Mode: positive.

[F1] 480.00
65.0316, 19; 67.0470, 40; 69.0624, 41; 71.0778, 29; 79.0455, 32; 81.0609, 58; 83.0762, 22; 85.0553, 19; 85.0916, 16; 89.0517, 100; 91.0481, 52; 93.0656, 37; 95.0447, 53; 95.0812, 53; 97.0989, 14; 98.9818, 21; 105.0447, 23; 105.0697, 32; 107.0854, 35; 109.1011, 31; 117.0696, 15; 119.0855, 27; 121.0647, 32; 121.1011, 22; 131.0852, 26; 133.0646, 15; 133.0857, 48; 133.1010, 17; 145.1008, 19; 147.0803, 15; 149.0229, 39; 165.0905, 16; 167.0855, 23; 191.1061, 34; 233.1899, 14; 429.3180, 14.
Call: Small ions: 147.0803 C10H11O+, 145.1008 C11H13+, 133.1010 C10H13+, 133.0857 C6H13O3+, 133.0646 C9H9O+, 131.0852 C10H11+, 121.1011 C9H13+, 121.0647 C8H9O+, 119.0855 C9H11+, 117.0696 C9H9+, 109.1011 C8H13+, 107.0854 C8H11+, 105.0697 C8H9+, 105.0447 C6H5N2+. RT 1170 s.

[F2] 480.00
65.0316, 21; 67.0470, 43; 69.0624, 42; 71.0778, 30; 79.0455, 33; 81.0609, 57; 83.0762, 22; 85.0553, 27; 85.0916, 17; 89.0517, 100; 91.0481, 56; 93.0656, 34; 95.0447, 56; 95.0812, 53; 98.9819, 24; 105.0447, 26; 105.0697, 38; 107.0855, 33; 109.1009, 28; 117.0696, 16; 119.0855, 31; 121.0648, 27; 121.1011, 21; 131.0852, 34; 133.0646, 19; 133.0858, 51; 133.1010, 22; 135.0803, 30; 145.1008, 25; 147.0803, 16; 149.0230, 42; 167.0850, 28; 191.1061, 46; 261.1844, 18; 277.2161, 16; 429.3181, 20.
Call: Small ions: 149.0230 C8H5O3+, 147.0803 C10H11O+, 145.1008 C11H13+, 135.0803 C9H11O+, 133.1010 C10H13+, 133.0858 C6H13O3+, 133.0646 C9H9O+, 131.0852 C10H11+, 121.1011 C9H13+, 121.0648 C8H9O+, 119.0855 C9H11+, 117.0696 C9H9+, 109.1009 C8H13+, 107.0855 C8H11+, 105.0697 C8H9+, 105.0447 C6H5N2+. RT 1171 s.

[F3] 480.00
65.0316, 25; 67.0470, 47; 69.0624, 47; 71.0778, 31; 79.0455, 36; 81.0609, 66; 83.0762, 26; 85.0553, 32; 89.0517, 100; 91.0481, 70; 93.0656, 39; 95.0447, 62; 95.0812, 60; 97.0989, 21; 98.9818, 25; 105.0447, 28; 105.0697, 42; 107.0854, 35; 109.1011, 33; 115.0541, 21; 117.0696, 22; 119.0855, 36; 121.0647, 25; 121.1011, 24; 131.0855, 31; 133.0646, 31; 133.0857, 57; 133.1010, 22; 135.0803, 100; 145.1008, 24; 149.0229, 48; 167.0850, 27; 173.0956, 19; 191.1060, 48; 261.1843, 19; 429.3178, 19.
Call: Small ions: 145.1008 C11H13+, 135.0803 C9H11O+, 133.1010 C10H13+, 133.0857 C6H13O3+, 133.0646 C9H9O+, 131.0855 C10H11+, 121.1011 C9H13+, 121.0647 C8H9O+, 119.0855 C9H11+, 117.0696 C9H9+, 115.0541 C9H7+, 109.1011 C8H13+, 107.0854 C8H11+, 105.0697 C8H9+, 105.0447 C6H5N2+. RT 1171 s.

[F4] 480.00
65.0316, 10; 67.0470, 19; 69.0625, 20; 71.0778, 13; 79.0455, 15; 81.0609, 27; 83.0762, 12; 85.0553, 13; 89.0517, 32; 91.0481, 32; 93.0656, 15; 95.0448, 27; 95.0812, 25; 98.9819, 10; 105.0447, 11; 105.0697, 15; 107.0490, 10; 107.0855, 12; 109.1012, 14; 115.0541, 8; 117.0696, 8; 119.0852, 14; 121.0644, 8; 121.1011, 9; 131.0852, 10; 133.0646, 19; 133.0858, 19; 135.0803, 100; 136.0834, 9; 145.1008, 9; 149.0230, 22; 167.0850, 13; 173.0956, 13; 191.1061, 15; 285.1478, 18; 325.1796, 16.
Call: Small ions: 149.0230 C8H5O3+, 145.1008 C11H13+, 135.0803 C9H11O+, 133.0858 C6H13O3+, 133.0646 C9H9O+, 131.0852 C10H11+, 121.1011 C9H13+, 121.0644 C8H9O+, 119.0852 C9H11+, 117.0696 C9H9+, 115.0541 C9H7+, 109.1012 C8H13+, 107.0855 C8H11+, 107.0490 C7H7O+, 105.0697 C8H9+, 105.0447 C6H5N2+. RT 1172 s.

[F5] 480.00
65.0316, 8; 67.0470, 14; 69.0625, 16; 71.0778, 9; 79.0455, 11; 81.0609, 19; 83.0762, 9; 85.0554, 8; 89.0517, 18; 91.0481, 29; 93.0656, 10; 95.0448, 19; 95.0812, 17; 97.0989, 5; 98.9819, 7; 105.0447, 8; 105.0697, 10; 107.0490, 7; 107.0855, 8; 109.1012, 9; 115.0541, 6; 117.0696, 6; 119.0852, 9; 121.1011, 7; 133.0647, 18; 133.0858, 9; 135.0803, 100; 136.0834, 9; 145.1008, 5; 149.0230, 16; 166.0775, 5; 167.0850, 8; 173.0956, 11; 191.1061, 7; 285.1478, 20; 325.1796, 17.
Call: Small ions: 149.0230 C8H5O3+, 145.1008 C11H13+, 135.0803 C9H11O+, 133.0858 C6H13O3+, 133.0647 C9H9O+, 121.1011 C9H13+, 119.0852 C9H11+, 117.0696 C9H9+, 115.0541 C9H7+, 109.1012 C8H13+, 107.0855 C8H11+, 107.0490 C7H7O+, 105.0697 C8H9+, 105.0447 C6H5N2+. RT 1172 s.

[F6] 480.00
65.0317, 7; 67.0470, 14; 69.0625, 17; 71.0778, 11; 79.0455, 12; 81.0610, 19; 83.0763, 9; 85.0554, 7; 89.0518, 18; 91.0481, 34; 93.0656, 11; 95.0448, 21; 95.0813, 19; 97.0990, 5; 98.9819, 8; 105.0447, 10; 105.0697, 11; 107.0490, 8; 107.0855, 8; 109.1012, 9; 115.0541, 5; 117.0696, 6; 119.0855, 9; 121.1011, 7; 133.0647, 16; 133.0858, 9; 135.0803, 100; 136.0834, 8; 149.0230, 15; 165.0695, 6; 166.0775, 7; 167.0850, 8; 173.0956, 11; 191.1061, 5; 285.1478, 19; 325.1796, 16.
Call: Small ions: 149.0230 C8H5O3+, 135.0803 C9H11O+, 133.0858 C6H13O3+, 133.0647 C9H9O+, 121.1011 C9H13+, 119.0855 C9H11+, 117.0696 C9H9+, 115.0541 C9H7+, 109.1012 C8H13+, 107.0855 C8H11+, 107.0490 C7H7O+, 105.0697 C8H9+, 105.0447 C6H5N2+. RT 1173 s.

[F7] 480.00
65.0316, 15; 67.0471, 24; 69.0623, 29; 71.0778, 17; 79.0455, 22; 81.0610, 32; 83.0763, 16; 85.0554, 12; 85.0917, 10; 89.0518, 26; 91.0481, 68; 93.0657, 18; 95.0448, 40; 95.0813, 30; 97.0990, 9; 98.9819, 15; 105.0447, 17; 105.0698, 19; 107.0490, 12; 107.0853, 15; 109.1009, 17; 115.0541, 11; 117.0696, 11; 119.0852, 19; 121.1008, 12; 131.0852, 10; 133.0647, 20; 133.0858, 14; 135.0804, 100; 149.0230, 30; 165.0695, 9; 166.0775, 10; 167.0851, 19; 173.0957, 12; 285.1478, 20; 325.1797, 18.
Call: Small ions: 149.0230 C8H5O3+, 135.0804 C9H11O+, 133.0858 C6H13O3+, 131.0852 C10H11+, 121.1008 C9H13+, 119.0852 C9H11+, 117.0696 C9H9+, 115.0541 C9H7+, 109.1009 C8H13+, 107.0853 C8H11+, 107.0490 C7H7O+, 105.0698 C8H9+, 105.0447 C6H5N2+. RT 1173 s.

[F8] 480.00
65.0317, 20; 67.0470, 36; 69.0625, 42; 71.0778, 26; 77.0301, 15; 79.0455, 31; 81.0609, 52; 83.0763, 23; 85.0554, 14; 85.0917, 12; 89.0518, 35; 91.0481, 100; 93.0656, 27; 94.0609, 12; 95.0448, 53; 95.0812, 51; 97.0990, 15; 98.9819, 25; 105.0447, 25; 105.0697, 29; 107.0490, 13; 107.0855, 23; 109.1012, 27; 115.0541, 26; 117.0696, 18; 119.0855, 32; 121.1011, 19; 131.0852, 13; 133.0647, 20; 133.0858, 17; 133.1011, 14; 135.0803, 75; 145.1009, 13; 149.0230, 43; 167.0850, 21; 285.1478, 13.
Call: Small ions: 149.0230 C8H5O3+, 145.1009 C11H13+, 135.0803 C9H11O+, 133.1011 C10H13+, 133.0858 C6H13O3+, 133.0647 C9H9O+, 131.0852 C10H11+, 121.1011 C9H13+, 119.0855 C9H11+, 117.0696 C9H9+, 115.0541 C9H7+, 109.1012 C8H13+, 107.0855 C8H11+, 107.0490 C7H7O+, 105.0697 C8H9+, 105.0447 C6H5N2+. RT 1174 s.

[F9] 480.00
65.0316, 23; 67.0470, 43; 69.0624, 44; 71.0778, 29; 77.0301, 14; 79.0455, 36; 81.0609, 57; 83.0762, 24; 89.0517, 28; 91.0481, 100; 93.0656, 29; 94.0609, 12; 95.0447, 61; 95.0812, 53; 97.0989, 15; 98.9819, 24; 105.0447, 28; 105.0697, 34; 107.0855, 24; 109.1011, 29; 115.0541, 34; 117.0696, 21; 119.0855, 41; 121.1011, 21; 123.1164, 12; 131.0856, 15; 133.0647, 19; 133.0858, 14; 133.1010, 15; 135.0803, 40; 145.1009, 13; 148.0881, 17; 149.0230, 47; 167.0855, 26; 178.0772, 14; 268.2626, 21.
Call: Small ions: 149.0230 C8H5O3+, 145.1009 C11H13+, 135.0803 C9H11O+, 133.1010 C10H13+, 133.0858 C6H13O3+, 133.0647 C9H9O+, 131.0856 C10H11+, 121.1011 C9H13+, 119.0855 C9H11+, 117.0696 C9H9+, 115.0541 C9H7+, 109.1011 C8H13+, 107.0855 C8H11+, 105.0697 C8H9+, 105.0447 C6H5N2+. RT 1174 s.

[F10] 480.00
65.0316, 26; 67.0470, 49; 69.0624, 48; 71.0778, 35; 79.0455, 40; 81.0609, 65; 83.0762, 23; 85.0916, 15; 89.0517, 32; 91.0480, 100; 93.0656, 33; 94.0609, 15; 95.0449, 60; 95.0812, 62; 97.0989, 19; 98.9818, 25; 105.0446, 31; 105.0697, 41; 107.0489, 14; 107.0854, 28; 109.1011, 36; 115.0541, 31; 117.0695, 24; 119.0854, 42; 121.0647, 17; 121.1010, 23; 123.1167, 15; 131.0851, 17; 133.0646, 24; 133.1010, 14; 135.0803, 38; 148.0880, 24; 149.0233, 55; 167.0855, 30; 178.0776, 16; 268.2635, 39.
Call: Small ions: 135.0803 C9H11O+, 133.1010 C10H13+, 133.0646 C9H9O+, 123.1167 C9H15+, 121.1010 C9H13+, 121.0647 C8H9O+, 119.0854 C9H11+, 117.0695 C9H9+, 115.0541 C9H7+, 109.1011 C8H13+, 107.0854 C8H11+, 107.0489 C7H7O+, 105.0697 C8H9+, 105.0446 C6H5N2+. RT 1175 s.

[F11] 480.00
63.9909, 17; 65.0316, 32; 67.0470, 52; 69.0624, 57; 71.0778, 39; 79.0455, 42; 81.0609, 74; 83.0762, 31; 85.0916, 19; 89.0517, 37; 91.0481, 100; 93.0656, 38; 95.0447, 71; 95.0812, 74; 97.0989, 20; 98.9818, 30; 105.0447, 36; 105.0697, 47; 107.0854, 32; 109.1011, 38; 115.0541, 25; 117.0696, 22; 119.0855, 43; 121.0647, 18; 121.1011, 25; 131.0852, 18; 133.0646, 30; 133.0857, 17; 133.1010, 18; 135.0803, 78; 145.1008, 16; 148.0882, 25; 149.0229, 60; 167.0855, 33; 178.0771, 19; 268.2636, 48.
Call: Small ions: 145.1008 C11H13+, 135.0803 C9H11O+, 133.1010 C10H13+, 133.0857 C6H13O3+, 133.0646 C9H9O+, 131.0852 C10H11+, 121.1011 C9H13+, 121.0647 C8H9O+, 119.0855 C9H11+, 117.0696 C9H9+, 115.0541 C9H7+, 109.1011 C8H13+, 107.0854 C8H11+, 105.0697 C8H9+, 105.0447 C6H5N2+. RT 1175 s.

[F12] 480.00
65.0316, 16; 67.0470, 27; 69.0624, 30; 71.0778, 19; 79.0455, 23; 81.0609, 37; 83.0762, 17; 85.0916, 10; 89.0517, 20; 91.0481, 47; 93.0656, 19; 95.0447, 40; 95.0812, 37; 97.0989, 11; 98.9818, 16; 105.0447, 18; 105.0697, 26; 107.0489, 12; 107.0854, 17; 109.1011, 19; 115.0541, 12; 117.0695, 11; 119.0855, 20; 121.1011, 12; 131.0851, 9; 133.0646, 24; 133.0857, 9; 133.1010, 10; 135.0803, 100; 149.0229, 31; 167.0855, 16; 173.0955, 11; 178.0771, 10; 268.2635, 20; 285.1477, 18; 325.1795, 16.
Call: Small ions: 135.0803 C9H11O+, 133.1010 C10H13+, 133.0857 C6H13O3+, 133.0646 C9H9O+, 121.1011 C9H13+, 119.0855 C9H11+, 117.0695 C9H9+, 115.0541 C9H7+, 109.1011 C8H13+, 107.0854 C8H11+, 107.0489 C7H7O+, 105.0697 C8H9+, 105.0447 C6H5N2+. RT 1176 s.

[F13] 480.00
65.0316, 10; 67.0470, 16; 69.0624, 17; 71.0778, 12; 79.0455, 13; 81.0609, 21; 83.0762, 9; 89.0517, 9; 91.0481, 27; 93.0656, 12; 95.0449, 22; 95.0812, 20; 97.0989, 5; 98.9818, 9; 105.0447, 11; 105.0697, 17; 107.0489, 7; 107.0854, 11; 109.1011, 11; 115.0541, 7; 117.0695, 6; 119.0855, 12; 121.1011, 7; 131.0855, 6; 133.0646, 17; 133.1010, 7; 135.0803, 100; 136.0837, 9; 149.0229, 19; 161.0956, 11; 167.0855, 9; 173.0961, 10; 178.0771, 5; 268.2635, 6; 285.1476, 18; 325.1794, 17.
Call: Small ions: 135.0803 C9H11O+, 133.1010 C10H13+, 133.0646 C9H9O+, 131.0855 C10H11+, 121.1011 C9H13+, 119.0855 C9H11+, 117.0695 C9H9+, 115.0541 C9H7+, 109.1011 C8H13+, 107.0854 C8H11+, 107.0489 C7H7O+, 105.0697 C8H9+, 105.0447 C6H5N2+. RT 1176 s.

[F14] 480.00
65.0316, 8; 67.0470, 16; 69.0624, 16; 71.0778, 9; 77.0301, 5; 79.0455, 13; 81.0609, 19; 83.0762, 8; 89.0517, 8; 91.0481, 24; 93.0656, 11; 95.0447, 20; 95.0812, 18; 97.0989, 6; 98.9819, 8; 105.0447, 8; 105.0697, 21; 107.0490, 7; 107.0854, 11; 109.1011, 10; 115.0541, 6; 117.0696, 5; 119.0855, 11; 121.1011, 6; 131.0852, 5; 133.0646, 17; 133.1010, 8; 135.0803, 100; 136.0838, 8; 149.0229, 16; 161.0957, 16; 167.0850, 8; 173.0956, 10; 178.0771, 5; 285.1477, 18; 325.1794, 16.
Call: Small ions: 135.0803 C9H11O+, 133.1010 C10H13+, 133.0646 C9H9O+, 121.1011 C9H13+, 119.0855 C9H11+, 117.0696 C9H9+, 115.0541 C9H7+, 109.1011 C8H13+, 107.0854 C8H11+, 107.0490 C7H7O+, 105.0697 C8H9+, 105.0447 C6H5N2+. RT 1177 s.

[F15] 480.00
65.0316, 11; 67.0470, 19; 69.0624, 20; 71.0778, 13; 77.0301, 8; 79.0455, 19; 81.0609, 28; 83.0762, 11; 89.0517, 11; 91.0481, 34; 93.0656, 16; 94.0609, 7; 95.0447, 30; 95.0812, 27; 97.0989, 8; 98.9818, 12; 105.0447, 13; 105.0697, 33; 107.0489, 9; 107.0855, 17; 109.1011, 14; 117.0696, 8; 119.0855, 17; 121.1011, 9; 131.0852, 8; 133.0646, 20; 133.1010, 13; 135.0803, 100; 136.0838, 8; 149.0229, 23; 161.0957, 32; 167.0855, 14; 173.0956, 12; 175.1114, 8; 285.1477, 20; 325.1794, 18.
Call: Small ions: 135.0803 C9H11O+, 133.1010 C10H13+, 133.0646 C9H9O+, 131.0852 C10H11+, 121.1011 C9H13+, 119.0855 C9H11+, 117.0696 C9H9+, 109.1011 C8H13+, 107.0855 C8H11+, 107.0489 C7H7O+, 105.0697 C8H9+, 105.0447 C6H5N2+. RT 1178 s.

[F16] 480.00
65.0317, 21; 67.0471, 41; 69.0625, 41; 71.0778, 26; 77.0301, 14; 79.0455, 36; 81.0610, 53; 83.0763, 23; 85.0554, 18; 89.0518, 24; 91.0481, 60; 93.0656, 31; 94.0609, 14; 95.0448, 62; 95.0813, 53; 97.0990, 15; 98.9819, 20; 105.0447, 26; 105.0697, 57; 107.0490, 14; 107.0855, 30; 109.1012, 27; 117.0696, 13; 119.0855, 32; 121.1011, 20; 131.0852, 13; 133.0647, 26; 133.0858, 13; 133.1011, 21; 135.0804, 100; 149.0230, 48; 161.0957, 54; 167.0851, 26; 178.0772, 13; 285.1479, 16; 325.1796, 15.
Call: Small ions: 149.0230 C8H5O3+, 135.0804 C9H11O+, 133.1011 C10H13+, 133.0858 C6H13O3+, 131.0852 C10H11+, 121.1011 C9H13+, 119.0855 C9H11+, 117.0696 C9H9+, 109.1012 C8H13+, 107.0855 C8H11+, 107.0490 C7H7O+, 105.0697 C8H9+, 105.0447 C6H5N2+. RT 1178 s.

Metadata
Source given for the study: Water
Method: in-house method, reversed-phase LC-HRMS
Material: drinking water passive sampler extract
MassIVE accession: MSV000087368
